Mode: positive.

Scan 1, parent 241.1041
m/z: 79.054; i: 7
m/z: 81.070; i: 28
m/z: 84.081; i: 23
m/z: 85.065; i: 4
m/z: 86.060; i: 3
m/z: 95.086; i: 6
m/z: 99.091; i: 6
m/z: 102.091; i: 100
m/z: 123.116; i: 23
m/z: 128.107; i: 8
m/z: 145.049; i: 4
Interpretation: Fragments with one fitting formula: 99.091 C5H11N2+, 95.086 C7H11+, 84.081 C5H10N+, 81.070 C6H9+, 79.054 C6H7+. Possible markers: 84.081 (lysine or pipecolate immonium). Formula: undetermined. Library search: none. Retention time: 3.1 min.

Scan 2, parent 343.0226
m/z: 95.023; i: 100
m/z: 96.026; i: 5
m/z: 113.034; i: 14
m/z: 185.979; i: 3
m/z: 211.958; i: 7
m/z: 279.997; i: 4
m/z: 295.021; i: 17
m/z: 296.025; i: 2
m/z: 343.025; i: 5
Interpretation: Fragments with one fitting formula: 113.034 C4H5N2O2+, 95.023 C4H3N2O+. Formula: undetermined. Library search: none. Retention time: 5.5 min.

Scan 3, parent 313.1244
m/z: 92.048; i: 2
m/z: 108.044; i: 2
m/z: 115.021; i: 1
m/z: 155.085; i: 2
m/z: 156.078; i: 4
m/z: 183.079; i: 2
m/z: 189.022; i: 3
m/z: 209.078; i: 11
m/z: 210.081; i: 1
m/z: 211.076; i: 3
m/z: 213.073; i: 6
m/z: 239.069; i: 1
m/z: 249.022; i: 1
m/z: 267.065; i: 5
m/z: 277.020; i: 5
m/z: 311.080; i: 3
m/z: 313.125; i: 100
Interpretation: Fragments with one fitting formula: 155.085 C12H11+, 92.048 C6H6N+. Formula: undetermined. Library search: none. Retention time: 6.2 min.

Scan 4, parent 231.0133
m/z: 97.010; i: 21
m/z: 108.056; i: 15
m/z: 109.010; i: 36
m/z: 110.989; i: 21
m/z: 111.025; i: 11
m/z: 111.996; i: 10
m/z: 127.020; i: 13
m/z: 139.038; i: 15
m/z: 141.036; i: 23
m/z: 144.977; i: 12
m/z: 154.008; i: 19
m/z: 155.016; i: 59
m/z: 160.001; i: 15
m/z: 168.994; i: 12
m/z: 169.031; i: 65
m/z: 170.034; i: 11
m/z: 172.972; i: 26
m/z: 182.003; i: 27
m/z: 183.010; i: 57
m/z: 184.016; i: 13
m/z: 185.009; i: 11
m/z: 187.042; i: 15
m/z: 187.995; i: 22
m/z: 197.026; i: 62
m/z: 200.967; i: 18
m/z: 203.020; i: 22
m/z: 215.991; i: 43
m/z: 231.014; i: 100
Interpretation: Precursor loses H2S to 197.026, CH2O2 to 185.009, CH4S to 183.010. Tentative formulas, best first: C9H11O3S2+, score 0.86. Top candidate: [M+H]+ of C9H10O3S2. Assuming C9H11O3S2+: assigned ions: 203.020 C8H11O2S2+, 200.967 C7H5O3S2+, 197.026 C9H9O3S+, 187.042 C8H11O3S+, 185.009 C8H9OS2+, 183.010 C8H7O3S+, 172.972 C6H5O2S2+, 169.031 C8H9O2S+, 168.994 C7H5O3S+, 155.016 C7H7O2S+, 144.977 C5H5OS2+, 141.036 C7H9OS+, 139.038 C7H7O3+, 127.020 C6H7OS+, 111.025 C6H7S+, 110.989 C5H3OS+, 109.010 C6H5S+, 97.010 C5H5S+. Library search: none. Retention time: 7.5 min.

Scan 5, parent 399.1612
m/z: 119.048; i: 6; assignment: C8H7O+
m/z: 209.079; i: 11; assignment: C11H13O4+
m/z: 213.073; i: 5; assignment: C8H14NaO5+
m/z: 295.114; i: 7; assignment: C13H20NaO6+
m/z: 399.161; i: 100; assignment: C17H28NaO9+ (precursor)
Interpretation: Tentative composition C17H28NaO9+. (p = 0.83). Retention time: 7.6 min.

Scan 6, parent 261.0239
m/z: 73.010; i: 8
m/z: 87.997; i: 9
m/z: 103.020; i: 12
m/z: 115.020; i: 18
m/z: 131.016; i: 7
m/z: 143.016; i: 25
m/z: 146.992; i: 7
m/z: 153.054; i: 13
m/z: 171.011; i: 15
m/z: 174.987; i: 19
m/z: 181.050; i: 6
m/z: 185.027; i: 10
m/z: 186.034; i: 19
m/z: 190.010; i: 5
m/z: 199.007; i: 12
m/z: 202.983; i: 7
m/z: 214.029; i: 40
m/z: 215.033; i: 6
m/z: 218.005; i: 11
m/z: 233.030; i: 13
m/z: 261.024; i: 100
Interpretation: Tentative formulas, best first: C10H13O4S2+, score 0.61. Top candidate: [M+H]+ of C10H12O4S2. Assuming C10H13O4S2+: main product ions: 233.030 C9H13O3S2+, 202.983 C7H7O3S2+, 185.027 C8H9O3S+, 181.050 C9H9O4+, 174.987 C6H7O2S2+, 171.011 C7H7O3S+, 153.054 C8H9O3+, 146.992 C5H7OS2+, 143.016 C6H7O2S+, 131.016 C5H7O2S+, 115.020 C5H7OS+, 103.020 C4H7OS+, 73.010 C3H5S+. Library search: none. Retention time: 7.8 min.

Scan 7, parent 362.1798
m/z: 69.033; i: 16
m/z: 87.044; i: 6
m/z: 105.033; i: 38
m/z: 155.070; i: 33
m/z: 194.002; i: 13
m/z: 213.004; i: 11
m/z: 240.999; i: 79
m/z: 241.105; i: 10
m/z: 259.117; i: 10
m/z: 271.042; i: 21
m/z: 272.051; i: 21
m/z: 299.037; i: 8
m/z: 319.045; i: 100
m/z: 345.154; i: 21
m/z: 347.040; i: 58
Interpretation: Tentative composition C16H28NO8+. Another ion of the same compound would help confirm this. Much of the strong signal is not assigned to this ion. Retention time: 7.9 min.

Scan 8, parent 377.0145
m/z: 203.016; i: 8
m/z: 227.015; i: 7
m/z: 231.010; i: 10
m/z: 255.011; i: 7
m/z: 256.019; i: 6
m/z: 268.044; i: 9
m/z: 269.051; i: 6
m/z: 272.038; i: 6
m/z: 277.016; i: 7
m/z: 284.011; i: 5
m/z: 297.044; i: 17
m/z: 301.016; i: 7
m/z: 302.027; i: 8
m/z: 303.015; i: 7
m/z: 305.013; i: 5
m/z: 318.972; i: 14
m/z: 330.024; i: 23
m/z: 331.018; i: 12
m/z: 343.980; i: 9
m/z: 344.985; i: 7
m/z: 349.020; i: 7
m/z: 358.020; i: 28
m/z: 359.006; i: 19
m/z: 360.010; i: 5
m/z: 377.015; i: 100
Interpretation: Precursor loses CO to 349.020, C2H2O3 to 303.015. Formula: undetermined. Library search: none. Retention time: 8.4 min.

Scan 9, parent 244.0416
m/z: 99.092; i: 2
m/z: 154.066; i: 3
m/z: 157.051; i: 2
m/z: 169.052; i: 3
m/z: 170.060; i: 2
m/z: 182.060; i: 3; assignment: C12H8NO+ (CH2OS lost)
m/z: 183.067; i: 7; assignment: C12H9NO+•
m/z: 185.047; i: 5
m/z: 196.037; i: 5
m/z: 199.062; i: 43; assignment: C12H9NO2+•
m/z: 200.015; i: 2
m/z: 200.065; i: 5
m/z: 201.023; i: 31; assignment: C11H7NOS+•
m/z: 202.026; i: 3
m/z: 211.063; i: 20; assignment: C13H9NO2+•
m/z: 212.065; i: 4
m/z: 229.018; i: 64; assignment: C12H7NO2S+•
m/z: 230.023; i: 7
m/z: 244.042; i: 100; assignment: C13H10NO2S+ (precursor)
Interpretation: Tentative composition C13H10NO2S+. (p = 0.69). Retention time: 8.4 min.
Candidates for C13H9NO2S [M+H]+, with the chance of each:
  43% 2-(Methylthio)-3H-phenoxazin-3-one, CSc1cc2nc3ccccc3oc-2cc1=O
  3% 7-methylsulfanylphenoxazin-3-one, CSc1ccc2nc3ccc(=O)cc-3oc2c1
  54% not listed

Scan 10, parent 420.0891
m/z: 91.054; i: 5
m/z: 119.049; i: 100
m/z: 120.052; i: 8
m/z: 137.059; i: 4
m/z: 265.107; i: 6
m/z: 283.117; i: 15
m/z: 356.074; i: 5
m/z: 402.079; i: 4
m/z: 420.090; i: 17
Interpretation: Tentative formulas, best first: C15H22N3O7S2+, score 0.15. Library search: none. Retention time: 8.6 min.

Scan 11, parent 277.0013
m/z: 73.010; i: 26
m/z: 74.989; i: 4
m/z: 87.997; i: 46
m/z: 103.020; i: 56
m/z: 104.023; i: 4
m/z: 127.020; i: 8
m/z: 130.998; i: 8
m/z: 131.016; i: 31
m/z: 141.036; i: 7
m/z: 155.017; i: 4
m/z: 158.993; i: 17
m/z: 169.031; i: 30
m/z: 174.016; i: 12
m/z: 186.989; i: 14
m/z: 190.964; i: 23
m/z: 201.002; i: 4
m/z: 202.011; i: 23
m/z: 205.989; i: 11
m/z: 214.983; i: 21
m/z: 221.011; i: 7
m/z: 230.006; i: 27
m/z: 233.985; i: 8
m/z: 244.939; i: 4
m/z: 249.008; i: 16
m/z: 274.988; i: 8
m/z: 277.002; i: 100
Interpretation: Tentative formulas, best first: C9H9O8S+, score 0.31. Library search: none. Retention time: 8.9 min.

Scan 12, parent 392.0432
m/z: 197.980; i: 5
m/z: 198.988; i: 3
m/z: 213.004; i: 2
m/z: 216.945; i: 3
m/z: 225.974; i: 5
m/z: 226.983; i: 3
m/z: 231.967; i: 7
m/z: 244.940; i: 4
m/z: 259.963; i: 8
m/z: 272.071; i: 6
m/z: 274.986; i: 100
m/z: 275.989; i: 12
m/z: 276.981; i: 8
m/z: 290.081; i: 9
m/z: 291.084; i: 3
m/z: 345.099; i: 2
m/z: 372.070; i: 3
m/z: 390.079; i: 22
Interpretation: Reads as inorganic or metal-containing ion. (p = 0.80). Retention time: 9.0 min.

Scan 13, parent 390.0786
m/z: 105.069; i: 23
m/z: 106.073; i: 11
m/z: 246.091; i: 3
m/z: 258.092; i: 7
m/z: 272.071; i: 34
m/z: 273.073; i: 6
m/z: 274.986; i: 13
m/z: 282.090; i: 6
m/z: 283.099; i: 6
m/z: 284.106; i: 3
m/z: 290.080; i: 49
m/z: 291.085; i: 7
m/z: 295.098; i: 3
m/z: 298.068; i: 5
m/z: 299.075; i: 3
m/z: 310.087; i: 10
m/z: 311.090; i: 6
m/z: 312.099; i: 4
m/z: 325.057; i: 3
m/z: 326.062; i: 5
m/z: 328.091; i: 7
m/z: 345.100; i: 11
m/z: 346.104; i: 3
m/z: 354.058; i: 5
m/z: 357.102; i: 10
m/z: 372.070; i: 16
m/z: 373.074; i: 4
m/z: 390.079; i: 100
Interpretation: Precursor loses CH2O2 + H2O to 326.062. Fragments with one fitting formula: 105.069 C8H9+. Formula: undetermined. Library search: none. Retention time: 9.0 min.

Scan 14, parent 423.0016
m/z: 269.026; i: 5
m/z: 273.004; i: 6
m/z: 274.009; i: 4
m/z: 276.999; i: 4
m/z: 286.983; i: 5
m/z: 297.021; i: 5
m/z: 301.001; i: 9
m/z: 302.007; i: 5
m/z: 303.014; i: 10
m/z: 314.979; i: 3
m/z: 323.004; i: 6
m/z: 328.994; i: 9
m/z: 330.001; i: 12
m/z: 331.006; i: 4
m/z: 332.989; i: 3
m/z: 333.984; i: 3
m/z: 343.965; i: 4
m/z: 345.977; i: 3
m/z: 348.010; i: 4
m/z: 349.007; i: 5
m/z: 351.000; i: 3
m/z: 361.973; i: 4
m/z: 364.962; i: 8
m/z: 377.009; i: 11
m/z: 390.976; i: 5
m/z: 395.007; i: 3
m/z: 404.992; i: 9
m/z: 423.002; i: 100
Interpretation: Precursor loses H2O to 404.992, CO to 395.007, CH4O to 390.976. Formula: undetermined. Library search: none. Retention time: 9.5 min.

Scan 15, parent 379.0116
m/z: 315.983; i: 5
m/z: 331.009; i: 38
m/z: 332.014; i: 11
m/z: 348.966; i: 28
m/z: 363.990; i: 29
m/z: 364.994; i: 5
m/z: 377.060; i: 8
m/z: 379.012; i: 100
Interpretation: Precursor loses CH4S to 331.009. Tentative formulas, best first: C20H12ClN2S2+, score 0.30; C11H16NaO9S2+, score 0.21. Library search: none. Retention time: 9.6 min.

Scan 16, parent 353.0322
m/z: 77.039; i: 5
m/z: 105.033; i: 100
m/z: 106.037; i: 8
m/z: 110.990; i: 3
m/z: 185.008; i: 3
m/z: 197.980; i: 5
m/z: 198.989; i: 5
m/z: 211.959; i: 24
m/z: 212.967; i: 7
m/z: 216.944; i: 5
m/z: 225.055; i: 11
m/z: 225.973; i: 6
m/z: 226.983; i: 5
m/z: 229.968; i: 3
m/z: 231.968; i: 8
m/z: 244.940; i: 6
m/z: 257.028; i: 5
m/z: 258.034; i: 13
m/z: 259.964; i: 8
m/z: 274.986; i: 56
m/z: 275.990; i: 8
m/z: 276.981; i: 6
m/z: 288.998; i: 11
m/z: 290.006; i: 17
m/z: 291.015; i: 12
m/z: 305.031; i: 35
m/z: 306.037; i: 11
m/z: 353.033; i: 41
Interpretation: Probably not a sample metabolite as such: iron adduct ion, FeC11H20NO6Cl+. (p = 0.54). Retention time: 10.3 min.

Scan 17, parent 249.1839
m/z: 117.069; i: 7; assignment: C9H9+
m/z: 118.076; i: 5
m/z: 133.064; i: 32; assignment: C9H9O+
m/z: 150.068; i: 6
m/z: 161.096; i: 100; assignment: C11H13O+ (C5H12O lost)
m/z: 162.099; i: 11
m/z: 176.119; i: 8
m/z: 249.185; i: 7; assignment: C16H25O2+ (precursor)
Interpretation: Likely formula C16H24O2 ([M+H]+, ion C16H25O2+). Class: Organooxygen compounds. (p = 0.89). Retention time: 11.3 min.

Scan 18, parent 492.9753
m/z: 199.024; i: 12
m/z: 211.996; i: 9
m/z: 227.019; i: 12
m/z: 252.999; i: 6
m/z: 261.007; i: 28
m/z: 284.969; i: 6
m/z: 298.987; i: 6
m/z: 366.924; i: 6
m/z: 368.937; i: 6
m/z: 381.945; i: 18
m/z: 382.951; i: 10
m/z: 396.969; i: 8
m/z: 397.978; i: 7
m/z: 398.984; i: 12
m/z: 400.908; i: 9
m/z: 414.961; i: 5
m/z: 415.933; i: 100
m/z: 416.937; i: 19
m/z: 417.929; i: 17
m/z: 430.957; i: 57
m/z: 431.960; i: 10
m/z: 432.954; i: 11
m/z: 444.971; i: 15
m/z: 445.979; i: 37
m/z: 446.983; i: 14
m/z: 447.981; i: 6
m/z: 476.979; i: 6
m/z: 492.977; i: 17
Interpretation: Reads as inorganic or metal-containing ion. (p = 0.65). Retention time: 11.9 min.

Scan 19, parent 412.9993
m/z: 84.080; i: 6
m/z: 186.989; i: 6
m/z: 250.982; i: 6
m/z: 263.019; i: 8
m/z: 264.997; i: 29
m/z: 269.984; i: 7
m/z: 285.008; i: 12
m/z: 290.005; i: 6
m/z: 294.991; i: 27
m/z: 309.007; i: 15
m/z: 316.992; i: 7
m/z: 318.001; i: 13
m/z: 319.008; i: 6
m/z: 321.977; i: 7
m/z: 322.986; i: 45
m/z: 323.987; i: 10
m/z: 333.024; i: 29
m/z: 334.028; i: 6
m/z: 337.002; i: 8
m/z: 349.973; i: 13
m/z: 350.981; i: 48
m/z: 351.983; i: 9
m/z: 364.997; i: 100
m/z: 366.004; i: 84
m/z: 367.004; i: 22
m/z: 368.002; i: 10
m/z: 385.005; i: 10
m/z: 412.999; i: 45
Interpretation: Reads as metal adduct ion. (p = 0.58). Retention time: 12.0 min.

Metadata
Source: Burkholderia cenocepacia
Mass spectrometer: impact II
Sample metadata: medium: M9 minimal medium; strain: J2315; method: positive mode, impact II; genotype: wild type; extract: ethyl acetate
Dataset: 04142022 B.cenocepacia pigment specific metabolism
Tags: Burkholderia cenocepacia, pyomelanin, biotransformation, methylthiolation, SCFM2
